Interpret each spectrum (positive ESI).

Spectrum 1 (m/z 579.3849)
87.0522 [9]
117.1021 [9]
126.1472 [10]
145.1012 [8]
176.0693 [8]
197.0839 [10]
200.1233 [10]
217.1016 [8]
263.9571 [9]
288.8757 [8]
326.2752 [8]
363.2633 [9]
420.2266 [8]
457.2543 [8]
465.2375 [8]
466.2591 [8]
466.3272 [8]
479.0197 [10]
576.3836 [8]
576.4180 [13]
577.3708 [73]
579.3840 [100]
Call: Fragments with one fitting formula: 145.1012 C11H13+, 117.1021 C5H13N2O+. Observed at 577 s.

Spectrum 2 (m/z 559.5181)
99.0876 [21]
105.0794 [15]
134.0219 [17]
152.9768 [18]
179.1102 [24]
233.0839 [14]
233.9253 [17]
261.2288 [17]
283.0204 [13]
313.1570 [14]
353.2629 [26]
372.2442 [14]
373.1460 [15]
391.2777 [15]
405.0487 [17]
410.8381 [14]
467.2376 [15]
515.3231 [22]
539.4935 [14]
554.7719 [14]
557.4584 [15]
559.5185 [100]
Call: Tentative composition C34H68N2NaO2+. This ion alone may not settle the call. Much of the strong signal is not assigned to this ion. Observed at 642 s.

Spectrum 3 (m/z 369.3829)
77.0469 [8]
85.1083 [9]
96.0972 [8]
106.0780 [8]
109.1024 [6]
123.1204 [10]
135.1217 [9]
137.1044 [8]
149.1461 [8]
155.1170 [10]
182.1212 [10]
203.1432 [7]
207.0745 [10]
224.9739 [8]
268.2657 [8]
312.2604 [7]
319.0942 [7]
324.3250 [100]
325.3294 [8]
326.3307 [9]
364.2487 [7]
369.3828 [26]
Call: Ion C23H49N2O+, likely [M+H]+ of C23H48N2O; structure open. Estimated probability 0.85. Observed at 474 s.
Possible structures for C23H48N2O [M+H]+ (probability): Stearamidopropyl dimethylamine, CCCCCCCCCCCCCCCCCC(=O)NCCCN(C)C 46% | N-[3-(dimethylamino)propyl]-16-methylheptadecanamide, CC(C)CCCCCCCCCCCCCCC(=O)NCCCN(C)C 9% | N-[1-(dimethylamino)propan-2-yl]octadecanamide, CCCCCCCCCCCCCCCCCC(=O)NC(C)CN(C)C 5% | not listed 40%
Peak assignments: 369.3828 C23H49N2O+ (precursor) | 324.3250 C21H42NO+ loss of C2H7N

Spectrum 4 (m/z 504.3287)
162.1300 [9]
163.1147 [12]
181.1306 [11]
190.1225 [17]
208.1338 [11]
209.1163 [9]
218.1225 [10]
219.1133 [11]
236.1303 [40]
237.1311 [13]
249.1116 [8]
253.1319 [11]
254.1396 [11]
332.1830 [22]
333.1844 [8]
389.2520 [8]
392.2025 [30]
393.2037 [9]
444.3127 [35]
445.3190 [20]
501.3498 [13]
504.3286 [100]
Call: Ion C27H47NNaO6+, likely [M+Na]+ of C27H47NO6; structure open. A better scan would help confirm this. Estimated probability 0.86. Observed at 533 s.
Peak assignments: 504.3286 C27H47NNaO6+ (precursor) | 444.3127 C27H42NO4+ loss of H5NaO2 | 392.2025 C19H31NNaO6+ | 389.2520 C21H36NNaO4+• | 332.1830 C17H27NNaO4+ | 254.1396 C13H20NO4+ | 253.1319 C13H19NO4+• | 249.1116 C14H17O4+ | 209.1163 C12H17O3+ | 208.1338 C12H18NO2+ | 190.1225 C12H16NO+

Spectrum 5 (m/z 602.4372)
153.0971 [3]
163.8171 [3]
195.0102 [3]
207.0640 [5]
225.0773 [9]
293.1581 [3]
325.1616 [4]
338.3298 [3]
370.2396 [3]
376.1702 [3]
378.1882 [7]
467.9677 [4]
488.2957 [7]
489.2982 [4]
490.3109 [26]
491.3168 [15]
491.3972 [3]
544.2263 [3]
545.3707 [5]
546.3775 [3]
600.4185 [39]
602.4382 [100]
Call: Tentative composition C34H61NNaO6+. A better scan would help confirm this. Observed at 629 s.

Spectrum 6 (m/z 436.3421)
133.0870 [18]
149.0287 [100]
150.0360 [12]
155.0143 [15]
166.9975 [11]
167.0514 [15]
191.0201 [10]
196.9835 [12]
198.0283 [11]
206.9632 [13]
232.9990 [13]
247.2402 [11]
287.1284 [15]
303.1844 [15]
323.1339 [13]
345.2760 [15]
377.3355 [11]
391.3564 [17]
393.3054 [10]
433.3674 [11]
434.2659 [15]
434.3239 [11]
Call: Tentative composition C26H46NO4+. Much of the strong signal is not assigned to this ion. Observed at 593 s.

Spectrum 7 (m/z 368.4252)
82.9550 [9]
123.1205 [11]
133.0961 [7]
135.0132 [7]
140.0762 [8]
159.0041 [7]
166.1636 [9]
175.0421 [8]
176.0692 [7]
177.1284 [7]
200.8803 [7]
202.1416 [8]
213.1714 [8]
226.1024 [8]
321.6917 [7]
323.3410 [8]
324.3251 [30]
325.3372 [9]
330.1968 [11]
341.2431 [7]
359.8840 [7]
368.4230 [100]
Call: Tentative composition C25H54N+. A better scan would help confirm this. Observed at 728 s.

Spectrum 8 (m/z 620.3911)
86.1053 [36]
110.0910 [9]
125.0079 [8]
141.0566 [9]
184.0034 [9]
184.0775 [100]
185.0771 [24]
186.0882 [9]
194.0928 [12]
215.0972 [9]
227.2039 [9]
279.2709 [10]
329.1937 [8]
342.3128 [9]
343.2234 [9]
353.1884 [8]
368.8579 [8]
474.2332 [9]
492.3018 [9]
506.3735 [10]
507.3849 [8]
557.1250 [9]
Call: Tentative composition C31H59NO9P+. A better scan would help confirm this. Observed at 451 s.

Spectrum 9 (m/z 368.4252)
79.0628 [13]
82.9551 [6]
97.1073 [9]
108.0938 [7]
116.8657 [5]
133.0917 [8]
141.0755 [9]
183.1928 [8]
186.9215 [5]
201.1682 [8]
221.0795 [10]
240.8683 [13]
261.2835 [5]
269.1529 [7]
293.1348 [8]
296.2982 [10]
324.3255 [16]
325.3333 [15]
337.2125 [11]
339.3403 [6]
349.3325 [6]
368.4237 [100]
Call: Tentative composition C25H54N+. A better scan would help confirm this. Observed at 647 s.

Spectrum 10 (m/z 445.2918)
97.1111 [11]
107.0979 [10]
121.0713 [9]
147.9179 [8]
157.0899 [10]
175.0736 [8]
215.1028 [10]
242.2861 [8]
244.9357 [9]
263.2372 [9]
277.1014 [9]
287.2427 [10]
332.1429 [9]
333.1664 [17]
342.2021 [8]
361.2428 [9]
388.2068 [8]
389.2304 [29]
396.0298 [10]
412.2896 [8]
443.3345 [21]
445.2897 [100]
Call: Ion formula C25H42NaO5+; adduct and structure open. This ion alone may not settle the call. Observed at 545 s.

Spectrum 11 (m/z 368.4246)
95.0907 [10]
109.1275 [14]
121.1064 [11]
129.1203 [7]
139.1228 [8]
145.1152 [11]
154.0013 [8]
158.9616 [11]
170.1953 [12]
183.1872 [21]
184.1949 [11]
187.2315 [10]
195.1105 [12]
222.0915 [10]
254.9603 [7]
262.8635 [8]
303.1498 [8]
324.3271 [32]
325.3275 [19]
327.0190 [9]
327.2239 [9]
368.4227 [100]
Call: Tentative composition C25H54N+. Much of the strong signal is not assigned to this ion. Observed at 633 s.

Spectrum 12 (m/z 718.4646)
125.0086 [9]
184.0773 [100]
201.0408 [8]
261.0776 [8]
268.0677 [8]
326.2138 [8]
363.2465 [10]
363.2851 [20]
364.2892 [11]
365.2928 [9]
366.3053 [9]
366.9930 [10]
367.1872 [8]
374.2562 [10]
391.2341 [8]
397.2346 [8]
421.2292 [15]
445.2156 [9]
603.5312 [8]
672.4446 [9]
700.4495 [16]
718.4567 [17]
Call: Tentative composition C37H69NO10P+. Observed at 487 s.

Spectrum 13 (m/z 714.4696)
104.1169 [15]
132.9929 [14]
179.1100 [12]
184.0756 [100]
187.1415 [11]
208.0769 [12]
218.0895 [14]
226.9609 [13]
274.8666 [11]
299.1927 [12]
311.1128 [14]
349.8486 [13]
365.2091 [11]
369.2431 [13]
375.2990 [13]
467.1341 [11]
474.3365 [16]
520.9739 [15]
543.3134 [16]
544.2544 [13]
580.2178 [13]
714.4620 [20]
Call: Tentatively the lipid PS 32:2 (C38H70NO10P, [M+H-H2O]+). Estimated probability 0.59. Observed at 534 s.
Peak assignments: 714.4620 C38H69NO9P+ (precursor) | 474.3365 C25H49NO5P+ | 369.2431 C24H33O3+ | 208.0769 C14H10NO+ | 184.0756 C12H10NO+

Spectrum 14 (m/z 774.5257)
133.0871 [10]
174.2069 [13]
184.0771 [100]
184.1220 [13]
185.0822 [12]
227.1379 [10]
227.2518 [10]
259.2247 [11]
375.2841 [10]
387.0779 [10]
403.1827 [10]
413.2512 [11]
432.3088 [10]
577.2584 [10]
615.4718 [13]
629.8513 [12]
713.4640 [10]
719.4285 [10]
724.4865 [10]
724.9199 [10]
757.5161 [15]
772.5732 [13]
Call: Tentative composition C41H77NO10P+. Observed at 540 s.

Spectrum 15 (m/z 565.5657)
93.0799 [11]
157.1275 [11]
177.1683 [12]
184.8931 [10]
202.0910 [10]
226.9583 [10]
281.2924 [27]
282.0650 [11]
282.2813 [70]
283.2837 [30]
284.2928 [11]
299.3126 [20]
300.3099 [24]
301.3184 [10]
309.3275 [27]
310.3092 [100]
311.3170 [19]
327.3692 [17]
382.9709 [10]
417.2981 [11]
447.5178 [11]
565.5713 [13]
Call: Tentative composition C36H73N2O2+. Observed at 651 s.

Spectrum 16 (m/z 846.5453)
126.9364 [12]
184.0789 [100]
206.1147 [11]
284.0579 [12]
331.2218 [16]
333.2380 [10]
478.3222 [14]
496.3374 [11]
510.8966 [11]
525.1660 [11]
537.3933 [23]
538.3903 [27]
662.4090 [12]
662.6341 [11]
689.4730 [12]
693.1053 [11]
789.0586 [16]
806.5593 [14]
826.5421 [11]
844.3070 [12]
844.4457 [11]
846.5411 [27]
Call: Tentative composition C44H81NO12P+. A better scan would help confirm this. Observed at 500 s.

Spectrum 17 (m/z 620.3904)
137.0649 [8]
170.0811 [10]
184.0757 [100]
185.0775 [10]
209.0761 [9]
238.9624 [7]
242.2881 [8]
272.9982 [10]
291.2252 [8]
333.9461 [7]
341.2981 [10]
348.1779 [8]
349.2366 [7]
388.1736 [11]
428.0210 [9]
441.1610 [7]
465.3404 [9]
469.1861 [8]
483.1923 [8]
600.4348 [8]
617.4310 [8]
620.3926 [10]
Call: Tentative composition C31H59NO9P+. Class: Glycerophospholipids. Estimated probability 0.86. Observed at 442 s.
Peak assignments: 620.3926 C31H59NO9P+ (precursor) | 388.1736 C14H31NO9P+ | 349.2366 C21H33O4+ | 348.1779 C12H31NO8P+ | 184.0757 C12H10NO+ | 170.0811 C8H12NO3+

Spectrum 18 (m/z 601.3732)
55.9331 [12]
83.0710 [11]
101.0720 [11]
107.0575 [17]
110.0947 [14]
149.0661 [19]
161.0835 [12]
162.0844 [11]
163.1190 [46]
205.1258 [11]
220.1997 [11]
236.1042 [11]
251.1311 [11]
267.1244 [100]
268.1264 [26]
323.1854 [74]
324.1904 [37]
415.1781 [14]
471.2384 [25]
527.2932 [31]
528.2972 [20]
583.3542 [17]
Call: Tentative composition C35H53O8+. A better scan would help confirm this. Observed at 518 s.

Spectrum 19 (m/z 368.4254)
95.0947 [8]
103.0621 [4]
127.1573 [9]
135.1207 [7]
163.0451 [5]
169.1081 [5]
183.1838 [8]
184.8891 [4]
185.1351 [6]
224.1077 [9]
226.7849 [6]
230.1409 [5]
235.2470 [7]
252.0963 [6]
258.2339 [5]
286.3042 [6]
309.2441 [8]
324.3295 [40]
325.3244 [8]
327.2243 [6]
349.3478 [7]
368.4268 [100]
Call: Tentative composition C25H54N+. A better scan would help confirm this. Observed at 649 s.

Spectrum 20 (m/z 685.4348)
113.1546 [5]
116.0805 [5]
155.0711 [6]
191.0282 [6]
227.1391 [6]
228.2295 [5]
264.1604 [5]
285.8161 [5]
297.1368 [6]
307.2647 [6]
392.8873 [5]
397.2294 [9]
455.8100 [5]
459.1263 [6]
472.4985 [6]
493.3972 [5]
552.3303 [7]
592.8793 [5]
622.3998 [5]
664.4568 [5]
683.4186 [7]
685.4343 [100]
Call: Ion formula C42H63NaO4P+; adduct and structure open. This ion alone may not settle the call. Observed at 584 s.

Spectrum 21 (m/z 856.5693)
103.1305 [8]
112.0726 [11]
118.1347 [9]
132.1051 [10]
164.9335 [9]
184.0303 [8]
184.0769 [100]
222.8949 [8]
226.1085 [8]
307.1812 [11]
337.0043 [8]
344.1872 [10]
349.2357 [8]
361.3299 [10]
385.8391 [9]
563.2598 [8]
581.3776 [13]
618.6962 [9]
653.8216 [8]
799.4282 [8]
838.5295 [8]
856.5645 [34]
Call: Tentative composition C46H83NO11P+. Observed at 572 s.

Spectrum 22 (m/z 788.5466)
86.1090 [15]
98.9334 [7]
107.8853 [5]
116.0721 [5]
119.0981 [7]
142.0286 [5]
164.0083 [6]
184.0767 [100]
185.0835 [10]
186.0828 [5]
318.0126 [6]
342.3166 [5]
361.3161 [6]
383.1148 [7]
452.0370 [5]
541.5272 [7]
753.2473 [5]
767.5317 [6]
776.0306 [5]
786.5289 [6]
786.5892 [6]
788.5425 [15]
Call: Tentatively the lipid PS 36:2 (C42H78NO10P, [M+H]+). A better scan would help confirm this. Estimated probability 0.58. Observed at 562 s.
Peak assignments: 788.5425 C42H79NO10P+ (precursor) | 342.3166 C24H40N+ | 184.0767 C12H10NO+

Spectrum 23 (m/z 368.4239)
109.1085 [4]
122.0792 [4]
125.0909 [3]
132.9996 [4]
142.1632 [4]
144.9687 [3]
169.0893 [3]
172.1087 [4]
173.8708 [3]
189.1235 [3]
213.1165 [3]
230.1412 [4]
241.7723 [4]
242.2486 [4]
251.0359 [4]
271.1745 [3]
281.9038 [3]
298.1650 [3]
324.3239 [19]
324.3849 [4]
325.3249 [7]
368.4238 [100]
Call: Tentative composition C25H54N+. A better scan would help confirm this. Observed at 793 s.

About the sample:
Organism or sample type: Mus musculus
MS platform: maXis
Study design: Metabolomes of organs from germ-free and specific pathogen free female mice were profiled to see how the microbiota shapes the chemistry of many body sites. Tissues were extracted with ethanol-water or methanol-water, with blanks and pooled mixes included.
Run details: genotype: specific pathogen free; sex: female; extract: methanol-water (1:1); method: extraction methanol-water (1:1); C18 positive ESI; health: healthy
Project: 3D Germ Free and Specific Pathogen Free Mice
